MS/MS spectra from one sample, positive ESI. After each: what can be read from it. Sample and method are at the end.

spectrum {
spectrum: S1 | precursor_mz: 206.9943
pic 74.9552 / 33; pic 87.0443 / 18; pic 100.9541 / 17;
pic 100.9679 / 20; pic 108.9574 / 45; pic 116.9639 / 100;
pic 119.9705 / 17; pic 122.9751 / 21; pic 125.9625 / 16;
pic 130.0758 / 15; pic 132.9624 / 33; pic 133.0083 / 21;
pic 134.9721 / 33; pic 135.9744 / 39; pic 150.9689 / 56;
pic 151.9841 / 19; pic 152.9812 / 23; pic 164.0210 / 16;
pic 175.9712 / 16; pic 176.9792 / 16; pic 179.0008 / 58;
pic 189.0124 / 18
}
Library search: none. Candidate ion formulas, none certain: C6H7O6S+ 0.14. Observed at 0.6 min.

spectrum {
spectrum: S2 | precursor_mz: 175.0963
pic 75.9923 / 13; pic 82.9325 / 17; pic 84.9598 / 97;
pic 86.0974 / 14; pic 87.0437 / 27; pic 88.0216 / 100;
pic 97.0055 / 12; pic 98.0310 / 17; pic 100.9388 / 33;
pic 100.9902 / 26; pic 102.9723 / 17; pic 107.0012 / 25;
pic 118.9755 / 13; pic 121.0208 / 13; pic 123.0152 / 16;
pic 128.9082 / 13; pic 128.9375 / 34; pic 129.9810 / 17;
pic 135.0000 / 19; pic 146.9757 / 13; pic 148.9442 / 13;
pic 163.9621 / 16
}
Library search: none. No confident formula. Observed at 0.8 min.

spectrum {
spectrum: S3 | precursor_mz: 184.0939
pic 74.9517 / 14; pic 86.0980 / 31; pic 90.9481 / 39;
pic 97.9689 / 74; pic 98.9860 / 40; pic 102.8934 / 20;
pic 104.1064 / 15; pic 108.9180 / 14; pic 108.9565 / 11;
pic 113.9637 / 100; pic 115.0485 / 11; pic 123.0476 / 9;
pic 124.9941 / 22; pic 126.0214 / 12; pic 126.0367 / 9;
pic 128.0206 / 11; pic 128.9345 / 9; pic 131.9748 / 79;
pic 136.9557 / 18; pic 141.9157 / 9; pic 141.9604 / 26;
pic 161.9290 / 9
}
Ion formula C7H15NNaO3+; adduct and structure open. This ion alone may not settle the call. Some main peaks are unassigned, so the spectrum may be mixed. Observed at 0.3 min.

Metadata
Mass spectrometer: maXis
Run type: pooled QC
Study: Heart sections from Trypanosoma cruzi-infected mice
